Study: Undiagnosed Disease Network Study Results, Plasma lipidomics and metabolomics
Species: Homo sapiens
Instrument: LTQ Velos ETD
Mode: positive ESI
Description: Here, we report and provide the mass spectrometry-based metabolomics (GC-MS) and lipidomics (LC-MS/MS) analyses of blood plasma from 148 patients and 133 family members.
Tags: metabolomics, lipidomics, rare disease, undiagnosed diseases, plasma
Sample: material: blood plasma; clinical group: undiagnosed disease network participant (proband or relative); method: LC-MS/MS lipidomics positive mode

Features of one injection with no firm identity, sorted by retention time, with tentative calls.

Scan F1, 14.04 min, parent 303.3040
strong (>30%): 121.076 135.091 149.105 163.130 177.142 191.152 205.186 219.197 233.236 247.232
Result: The ion is C22H39+. A better scan would help confirm this. Some main peaks are unassigned, so the spectrum may be mixed.

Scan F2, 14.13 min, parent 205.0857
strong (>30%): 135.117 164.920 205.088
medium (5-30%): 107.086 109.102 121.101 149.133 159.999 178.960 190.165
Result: Best ion formula, uncertain: C12H13O3+. A better scan would help confirm this.

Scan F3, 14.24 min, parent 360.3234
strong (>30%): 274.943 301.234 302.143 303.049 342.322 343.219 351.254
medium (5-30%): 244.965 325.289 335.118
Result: The ion is C22H43NNaO+. This ion alone may not settle the call. Some main peaks are unassigned, so the spectrum may be mixed.

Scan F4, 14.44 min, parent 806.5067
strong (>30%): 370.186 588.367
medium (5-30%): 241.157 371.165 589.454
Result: Likely formula C48H69N3O6 ([M+Na]+, ion C48H69N3NaO6+). Class: Benzene and substituted derivatives. A better scan would help confirm this.
Candidates for C48H69N3O6 [M+Na]+, with the chance of each: Irganox 3114, CC(C)(C)c1cc(Cn2c(=O)n(Cc3cc(C(C)(C)C)c(O)c(C(C)(C)C)c3)c(=O)n(Cc3cc(C(C)(C)C)c(O)c(C(C)(C)C)c3)c2=O)cc(C(C)(C)C)c1O (30%) | other (70%)
Peak formulas, by exact mass: 241.157 C15H22NaO+ | 370.186 C19H27N2NaO4+• | 371.165 C25H23O3+

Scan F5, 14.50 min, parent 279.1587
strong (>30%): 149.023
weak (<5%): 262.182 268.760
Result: Likely formula C16H22O4 ([M+H]+, ion C16H23O4+).
Candidates for C16H22O4 [M+H]+, with the chance of each: Dibutyl phthalate, CCCCOC(=O)c1ccccc1C(=O)OCCCC (29%) | Diisobutyl phthalate, CC(C)COC(=O)c1ccccc1C(=O)OCC(C)C (9%) | Octyl hydrogen phthalate, CCCCCCCCOC(=O)c1ccccc1C(=O)O (6%) | MEHP, CCCCC(CC)COC(=O)c1ccccc1C(=O)O (6%) | other (50%)
Peak formulas, by exact mass: 149.023 C8H5O3+

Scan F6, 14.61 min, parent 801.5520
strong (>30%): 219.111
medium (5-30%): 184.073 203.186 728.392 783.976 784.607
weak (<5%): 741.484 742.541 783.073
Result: [M+NH4]+ of C48H69N3O6; a weak lead is Irganox 3114, CC(C)(C)c1cc(Cn2c(=O)n(Cc3cc(C(C)(C)C)c(O)c(C(C)(C)C)c3)c(=O)n(Cc3cc(C(C)(C)C)c(O)c(C(C)(C)C)c3)c2=O)cc(C(C)(C)C)c1O or something close to it. A better scan would help confirm this.
Candidates for C48H69N3O6 [M+NH4]+, with the chance of each: Irganox 3114, CC(C)(C)c1cc(Cn2c(=O)n(Cc3cc(C(C)(C)C)c(O)c(C(C)(C)C)c3)c(=O)n(Cc3cc(C(C)(C)C)c(O)c(C(C)(C)C)c3)c2=O)cc(C(C)(C)C)c1O (28%) | other (72%)

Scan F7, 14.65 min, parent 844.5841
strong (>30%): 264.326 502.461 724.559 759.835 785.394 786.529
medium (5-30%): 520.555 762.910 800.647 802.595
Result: Best ion formula, uncertain: C49H83NO8P+. A better scan would help confirm this.

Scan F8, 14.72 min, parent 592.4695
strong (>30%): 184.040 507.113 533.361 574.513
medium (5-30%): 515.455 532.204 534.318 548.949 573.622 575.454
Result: The ion is C32H67NO6P+. A better scan would help confirm this. Some main peaks are unassigned, so the spectrum may be mixed.

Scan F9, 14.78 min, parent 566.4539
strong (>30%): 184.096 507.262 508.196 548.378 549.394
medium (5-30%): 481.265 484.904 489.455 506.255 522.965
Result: The ion is C30H65NO6P+. A better scan would help confirm this. Some main peaks are unassigned, so the spectrum may be mixed.

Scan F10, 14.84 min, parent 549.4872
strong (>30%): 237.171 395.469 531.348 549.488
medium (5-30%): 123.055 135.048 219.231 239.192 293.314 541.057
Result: The ion is C35H65O4+. A better scan would help confirm this. Some main peaks are unassigned, so the spectrum may be mixed.

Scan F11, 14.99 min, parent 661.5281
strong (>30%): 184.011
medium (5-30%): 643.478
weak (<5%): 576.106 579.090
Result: Best ion formula, uncertain: C36H74N2O6P+. A better scan would help confirm this.

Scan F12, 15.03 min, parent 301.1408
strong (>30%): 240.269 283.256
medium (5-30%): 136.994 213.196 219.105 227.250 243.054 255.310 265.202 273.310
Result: Best ion formula, uncertain: C16H22NaO4+. A better scan would help confirm this. Some main peaks are unassigned, so the spectrum may be mixed.

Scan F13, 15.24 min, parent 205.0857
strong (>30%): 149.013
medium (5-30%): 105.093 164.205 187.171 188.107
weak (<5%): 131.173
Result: Best ion formula, uncertain: C12H13O3+. Some main peaks are unassigned, so the spectrum may be mixed.

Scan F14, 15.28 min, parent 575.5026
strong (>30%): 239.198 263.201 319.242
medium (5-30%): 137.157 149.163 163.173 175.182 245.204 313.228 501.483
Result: Best ion formula, uncertain: C37H67O4+. A better scan would help confirm this.

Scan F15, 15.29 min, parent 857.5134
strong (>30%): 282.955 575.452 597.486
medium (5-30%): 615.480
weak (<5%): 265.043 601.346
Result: The ion is C43H79NaO13P+. Class: Glycerophospholipids. A better scan would help confirm this.
Peak formulas, by exact mass: 575.452 C32H63O8+ | 615.480 C33H68NaO8+

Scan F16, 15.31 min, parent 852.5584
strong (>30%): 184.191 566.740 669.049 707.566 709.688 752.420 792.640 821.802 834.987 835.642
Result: Best ion formula, uncertain: C43H83NO13P+. This ion alone may not settle the call. Some main peaks are unassigned, so the spectrum may be mixed.

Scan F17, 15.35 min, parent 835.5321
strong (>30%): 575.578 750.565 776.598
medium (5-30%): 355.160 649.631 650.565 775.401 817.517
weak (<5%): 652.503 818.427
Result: Best ion formula, uncertain: C43H80O13P+. A better scan would help confirm this.

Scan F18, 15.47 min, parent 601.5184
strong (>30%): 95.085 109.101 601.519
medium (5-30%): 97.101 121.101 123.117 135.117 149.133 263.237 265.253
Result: Likely formula C39H70O5 ([M+H-H2O]+, ion C39H69O4+).
Peak formulas, by exact mass: 95.085 C7H11+ | 97.101 C7H13+ | 109.101 C8H13+ | 121.101 C9H13+ | 123.117 C9H15+ | 135.117 C10H15+ | 149.133 C11H17+ | 263.237 C18H31O+ | 265.253 C18H33O+ | 601.519 C39H69O4+ precursor

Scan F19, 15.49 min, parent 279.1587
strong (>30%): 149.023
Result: Likely formula C16H22O4 ([M+H]+, ion C16H23O4+). Class: Benzene and substituted derivatives.
Candidates for C16H22O4 [M+H]+, with the chance of each: Diisobutyl phthalate, CC(C)COC(=O)c1ccccc1C(=O)OCC(C)C (29%) | Dibutyl phthalate, CCCCOC(=O)c1ccccc1C(=O)OCCCC (8%) | Octyl hydrogen phthalate, CCCCCCCCOC(=O)c1ccccc1C(=O)O (6%) | MEHP, CCCCC(CC)COC(=O)c1ccccc1C(=O)O (6%) | other (51%)
Peak formulas, by exact mass: 149.023 C8H5O3+

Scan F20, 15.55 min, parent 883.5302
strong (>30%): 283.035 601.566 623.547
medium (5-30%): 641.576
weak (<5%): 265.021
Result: Best ion formula, uncertain: C47H80O13P+. A better scan would help confirm this.

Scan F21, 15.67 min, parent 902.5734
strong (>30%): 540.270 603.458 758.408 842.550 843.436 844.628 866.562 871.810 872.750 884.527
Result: Best ion formula, uncertain: C47H85NO13P+.

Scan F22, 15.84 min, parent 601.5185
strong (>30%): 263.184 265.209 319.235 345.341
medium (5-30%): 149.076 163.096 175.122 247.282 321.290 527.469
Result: Best ion formula, uncertain: C39H69O4+. A better scan would help confirm this. Some main peaks are unassigned, so the spectrum may be mixed.

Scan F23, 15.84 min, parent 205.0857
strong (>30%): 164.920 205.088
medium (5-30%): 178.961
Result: Likely inorganic or metal-containing ion.

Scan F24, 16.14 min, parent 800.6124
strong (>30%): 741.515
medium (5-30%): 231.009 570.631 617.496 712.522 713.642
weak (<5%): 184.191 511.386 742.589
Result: Best ion formula, uncertain: C45H87NO8P+. A better scan would help confirm this. Some main peaks are unassigned, so the spectrum may be mixed.

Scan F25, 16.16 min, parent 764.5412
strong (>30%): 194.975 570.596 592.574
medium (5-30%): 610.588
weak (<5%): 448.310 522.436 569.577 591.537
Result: Best ion formula, uncertain: C40H79NO10P+. A better scan would help confirm this.

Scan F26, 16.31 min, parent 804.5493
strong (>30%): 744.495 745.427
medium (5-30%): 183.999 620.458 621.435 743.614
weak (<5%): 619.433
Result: Best ion formula, uncertain: C44H80NNaO8P+.
Peak formulas, by exact mass: 183.999 CH8NNaO6P+ | 744.495 C41H72NNaO7P+ loss of C3H8O

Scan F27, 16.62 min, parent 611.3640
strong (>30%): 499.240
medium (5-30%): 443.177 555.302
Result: Best ion formula, uncertain: C40H52O3P+. Class: Benzene and substituted derivatives.
Candidates for C40H51O3P [M+H]+, with the chance of each: CC(C)(C)c1ccc(OP(Oc2ccc(-c3ccccc3)cc2)Oc2ccc(C(C)(C)C)cc2C(C)(C)C)c(C(C)(C)C)c1 (in silico) (10%) | other (90%)
Peak formulas, by exact mass: 443.177 C28H28O3P+ | 499.240 C32H36O3P+ | 555.302 C36H44O3P+ loss of C4H8

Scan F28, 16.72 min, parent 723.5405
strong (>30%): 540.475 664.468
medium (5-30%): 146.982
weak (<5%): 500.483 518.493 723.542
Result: A weak lead: SM 34:2;O2, C39H77N2O6P, [M+Na]+.
Peak formulas, by exact mass: 146.982 C2H5NaO4P+ | 664.468 C36H68NNaO6P+ loss of C3H9N | 723.542 C39H77N2NaO6P+ precursor

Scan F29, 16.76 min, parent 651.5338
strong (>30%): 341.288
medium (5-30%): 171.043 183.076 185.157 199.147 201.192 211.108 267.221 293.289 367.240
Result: The ion is C43H71O4+. A better scan would help confirm this. Some main peaks are unassigned, so the spectrum may be mixed.

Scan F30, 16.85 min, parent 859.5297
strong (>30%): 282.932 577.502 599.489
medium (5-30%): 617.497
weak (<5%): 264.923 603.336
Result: Best ion formula, uncertain: C43H81NaO13P+. A better scan would help confirm this. Some main peaks are unassigned, so the spectrum may be mixed.

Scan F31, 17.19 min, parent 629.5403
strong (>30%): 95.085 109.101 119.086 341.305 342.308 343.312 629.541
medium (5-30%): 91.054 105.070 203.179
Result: Best ion formula, uncertain: C41H71O4+. Class: Glycerolipids. The selected precursor is its M+2 isotope peak.

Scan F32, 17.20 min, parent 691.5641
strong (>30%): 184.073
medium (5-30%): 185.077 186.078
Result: Likely inorganic or metal-containing ion. A better scan would help confirm this.

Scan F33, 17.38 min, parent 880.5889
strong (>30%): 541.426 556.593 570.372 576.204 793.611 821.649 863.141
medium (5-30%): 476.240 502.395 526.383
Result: Best ion formula, uncertain: C45H87NO13P+.

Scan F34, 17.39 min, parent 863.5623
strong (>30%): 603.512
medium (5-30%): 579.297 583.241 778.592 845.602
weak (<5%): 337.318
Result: Best ion formula, uncertain: C45H84O13P+. A better scan would help confirm this.
